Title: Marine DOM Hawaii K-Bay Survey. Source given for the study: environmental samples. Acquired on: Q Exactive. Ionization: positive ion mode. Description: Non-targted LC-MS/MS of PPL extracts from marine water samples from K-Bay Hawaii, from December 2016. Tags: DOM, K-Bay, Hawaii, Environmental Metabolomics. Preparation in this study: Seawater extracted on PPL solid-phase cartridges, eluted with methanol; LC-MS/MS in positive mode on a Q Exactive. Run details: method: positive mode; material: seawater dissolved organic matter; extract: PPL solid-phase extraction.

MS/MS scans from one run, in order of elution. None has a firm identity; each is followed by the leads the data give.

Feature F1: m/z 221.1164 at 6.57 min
    [81.0699, 136] "C6H9+ (loss of C7H8O3)"
    [85.0285, 226] "C4H5O2+ (loss of C9H12O)"
    [90.9767, 999]
    [91.0543, 278] "C7H7+ (loss of C6H10O3)"
    [105.0699, 205] "C8H9+ (loss of C5H8O3)"
    [107.0851, 158] "C8H11+ (loss of C5H6O3)"
    [119.0492, 474] "C8H7O+ (loss of C5H10O2)"
    [119.0856, 264] "C9H11+ (loss of C4H6O3)"
    [133.1014, 270] "C10H13+ (loss of C3H4O3)"
    [137.0594, 168] "C8H9O2+ (loss of C5H8O)"
    [137.0959, 224] "C9H13O+ (loss of C4H4O2)"
    [143.1063, 148]
    [147.0802, 134] "C10H11O+ (loss of C3H6O2)"
    [147.1166, 165] "C11H15+ (loss of C2H2O3)"
    [161.0594, 205] "C10H9O2+ (loss of C3H8O)"
    [161.0962, 845] "C11H13O+ (loss of C2H4O2)"
    [161.1327, 184]
    [163.0391, 440] "C9H7O3+ (loss of C4H10)"
    [163.0753, 301] "C10H11O2+ (loss of C3H6O)"
    [165.0547, 401] "C9H9O3+ (loss of C4H8)"
    [174.9848, 247]
    [175.1117, 227] "C12H15O+ (loss of CH2O2)"
    [178.1226, 504]
    [179.1065, 184] "C11H15O2+ (loss of C2H2O)"
    [180.0966, 211]
    [189.0543, 219]
    [203.1060, 492] "C13H15O2+ (loss of H2O)"
    [221.1163, 894] "C13H17O3+ (precursor)"
What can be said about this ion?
Ion formula C13H17O3+; adduct and structure open. Estimated probability 1.00.

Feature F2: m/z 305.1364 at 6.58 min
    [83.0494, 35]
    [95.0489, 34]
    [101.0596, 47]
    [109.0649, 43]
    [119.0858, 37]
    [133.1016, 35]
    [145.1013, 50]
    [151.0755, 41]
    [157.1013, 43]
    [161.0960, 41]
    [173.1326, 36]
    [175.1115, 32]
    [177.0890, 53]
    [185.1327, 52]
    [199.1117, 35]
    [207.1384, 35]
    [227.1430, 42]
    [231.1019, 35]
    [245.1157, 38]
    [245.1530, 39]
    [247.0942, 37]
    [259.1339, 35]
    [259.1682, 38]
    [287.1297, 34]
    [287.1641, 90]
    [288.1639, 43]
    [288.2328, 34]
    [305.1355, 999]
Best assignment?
Mass differences fit C2H4O2 to 245.1157. Small ions: 173.1326 C13H17+, 157.1013 C12H13+, 145.1013 C11H13+, 133.1016 C10H13+, 119.0858 C9H11+. No confident formula. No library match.

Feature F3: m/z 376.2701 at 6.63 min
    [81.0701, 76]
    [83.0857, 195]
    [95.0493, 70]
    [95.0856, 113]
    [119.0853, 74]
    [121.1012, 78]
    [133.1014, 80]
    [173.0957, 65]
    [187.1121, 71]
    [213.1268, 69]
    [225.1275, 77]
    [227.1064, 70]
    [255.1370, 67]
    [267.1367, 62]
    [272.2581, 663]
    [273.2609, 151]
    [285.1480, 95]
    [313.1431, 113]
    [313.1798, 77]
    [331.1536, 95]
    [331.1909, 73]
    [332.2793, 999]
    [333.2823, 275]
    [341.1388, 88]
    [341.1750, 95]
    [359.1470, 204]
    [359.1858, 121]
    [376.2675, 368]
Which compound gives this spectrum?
Mass differences fit CO2 to 332.2793. Small ions: 133.1014 C10H13+, 121.1012 C9H13+, 119.0853 C9H11+, 95.0856 C7H11+, 83.0857 C6H11+, 81.0701 C6H9+. Formula candidates: C19H38NO6+ 0.14. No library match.

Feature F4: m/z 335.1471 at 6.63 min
    [93.0701, 144] "C7H9+"
    [95.0855, 143] "C7H11+"
    [107.0859, 132] "C8H11+"
    [119.0855, 176] "C9H11+"
    [121.1010, 136] "C9H13+"
    [133.1012, 165] "C10H13+"
    [145.1013, 134] "C11H13+ (loss of C5H11NaO6)"
    [147.1169, 140] "C11H15+ (loss of C5H9NaO6)"
    [157.1014, 146] "C12H13+ (loss of C4H11NaO6)"
    [159.1169, 170] "C12H15+ (loss of C4H9NaO6)"
    [161.0964, 166] "C11H13O+ (loss of C5H11NaO5)"
    [171.1169, 148] "C13H15+ (loss of C3H9NaO6)"
    [187.1115, 132] "C13H15O+ (loss of C3H9NaO5)"
    [199.1121, 133] "C14H15O+ (loss of C2H9NaO5)"
    [229.1231, 131] "C15H17O2+ (loss of CH7NaO4)"
    [243.1391, 158] "C16H19O2+ (loss of H5NaO4)"
    [257.1172, 136] "C16H17O3+ (loss of H7NaO3)"
    [271.1332, 158]
    [271.1697, 248]
    [273.1487, 178]
    [289.1415, 144] "C15H22NaO4+ (loss of CH2O2)"
    [289.1774, 132]
    [299.1640, 167]
    [317.1381, 318] "C16H22NaO5+ (loss of H2O)"
    [317.1738, 195]
    [318.1732, 147]
    [319.1543, 227]
    [335.1466, 999] "C16H24NaO6+ (precursor)"
What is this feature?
Best ion formula, uncertain: C16H24NaO6+. Estimated probability 0.74.

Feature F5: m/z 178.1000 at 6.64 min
    [79.0544, 46] "C6H7+ (loss of C2H10ClNO)"
    [81.0701, 62] "C6H9+ (loss of C2H8ClNO)"
    [83.0857, 497] "C6H11+ (loss of C2H6ClNO)"
    [84.0890, 51]
    [86.0602, 115] "C4H8NO+ (loss of C4H9Cl)"
    [91.0542, 157]
    [97.1012, 674] "C7H13+ (loss of CH4ClNO)"
    [98.1045, 82]
    [100.0756, 80] "C5H10NO+ (loss of C3H7Cl)"
    [100.1121, 104] "C6H14N+ (loss of C2H3ClO)"
    [105.0336, 261]
    [107.0855, 109]
    [119.0492, 415]
    [119.0857, 32]
    [120.0525, 44]
    [125.0961, 345]
    [126.0994, 44]
    [133.1013, 36]
    [142.1228, 98] "C8H16NO+ (loss of HCl)"
    [178.0993, 999] "C8H17ClNO+ (precursor)"
Annotation?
Tentatively 8-chlorooctanamide, NC(=O)CCCCCCCCl (C8H16ClNO, [M+H]+). Estimated probability 0.51.
Ranked candidates for C8H16ClNO [M+H]+: 8-chlorooctanamide, NC(=O)CCCCCCCCl (0.51); none of these (0.49)

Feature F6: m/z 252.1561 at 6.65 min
    [83.0496, 32] "C5H7O+ (loss of C7H16NNaO2)"
    [95.0855, 57] "C7H11+ (loss of C5H12NNaO3)"
    [104.1071, 33] "C5H14NO+ (loss of C7H9NaO2)"
    [105.0700, 49] "C8H9+ (loss of C4H14NNaO3)"
    [107.0856, 49] "C8H11+ (loss of C4H12NNaO3)"
    [109.0648, 44] "C7H9O+ (loss of C5H14NNaO2)"
    [109.1014, 43] "C8H13+ (loss of C4H10NNaO3)"
    [119.0857, 57] "C9H11+ (loss of C3H12NNaO3)"
    [121.1013, 42] "C9H13+ (loss of C3H10NNaO3)"
    [123.0804, 51] "C8H11O+ (loss of C4H12NNaO2)"
    [133.1014, 45] "C10H13+ (loss of C2H10NNaO3)"
    [147.1171, 63] "C11H15+ (loss of CH8NNaO3)"
    [149.0963, 38] "C10H13O+ (loss of C2H10NNaO2)"
    [151.0757, 41] "C9H11O2+ (loss of C3H12NNaO)"
    [161.0961, 34] "C11H13O+ (loss of CH10NNaO2)"
    [161.1327, 38] "C12H17+ (loss of H6NNaO3)"
    [165.0913, 60] "C10H13O2+ (loss of C2H10NNaO)"
    [175.1114, 68] "C12H15O+ (loss of H8NNaO2)"
    [179.1071, 55] "C11H15O2+ (loss of CH8NNaO)"
    [189.1274, 50]
    [193.0861, 59]
    [193.1226, 55] "C12H17O2+ (loss of H6NNaO)"
    [207.1006, 31] "C10H16NaO3+ (loss of C2H7N)"
    [207.1375, 85]
    [217.1227, 81]
    [221.1171, 66]
    [235.1336, 95]
    [252.1569, 999] "C12H23NNaO3+ (precursor)"
What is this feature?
Ion formula C12H23NNaO3+; adduct and structure open. Another ion of the same compound would help confirm this. Estimated probability 0.96.

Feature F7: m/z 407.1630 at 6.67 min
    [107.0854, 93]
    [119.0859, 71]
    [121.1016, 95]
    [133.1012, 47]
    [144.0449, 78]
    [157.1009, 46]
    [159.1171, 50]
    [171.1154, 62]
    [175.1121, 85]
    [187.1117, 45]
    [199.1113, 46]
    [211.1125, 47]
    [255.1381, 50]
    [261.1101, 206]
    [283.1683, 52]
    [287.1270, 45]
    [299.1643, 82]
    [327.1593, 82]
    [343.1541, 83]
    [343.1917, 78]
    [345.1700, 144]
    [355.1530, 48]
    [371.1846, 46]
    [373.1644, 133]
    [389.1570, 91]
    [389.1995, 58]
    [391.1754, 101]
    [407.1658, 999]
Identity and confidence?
Small ions: 159.1171 C12H15+, 157.1009 C12H13+, 133.1012 C10H13+, 121.1016 C9H13+, 119.0859 C9H11+, 107.0854 C8H11+. No confident formula. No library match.

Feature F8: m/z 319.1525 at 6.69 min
    [119.0856, 42] "C9H11+"
    [129.0182, 49] "C5H5O4+ (loss of C13H18O)"
    [133.0496, 64] "C5H9O4+ (loss of C13H14O)"
    [133.1011, 44] "C10H13+ (loss of C8H10O5)"
    [145.1013, 43] "C11H13+ (loss of C7H10O5)"
    [157.0498, 999] "C7H9O4+ (loss of C11H14O)"
    [157.1011, 46] "C12H13+ (loss of C6H10O5)"
    [203.0913, 304] "C9H15O5+ (loss of C9H8)"
    [243.1375, 41] "C16H19O2+ (loss of C2H4O3)"
    [261.1479, 42] "C16H21O3+ (loss of C2H2O2)"
    [275.1634, 51] "C17H23O3+ (loss of CO2)"
    [303.1579, 97]
What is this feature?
C18H23O5+; most likely C18H22O5 as [M+H]+. No structure assigned. A better scan would help confirm this. Estimated probability 0.83.
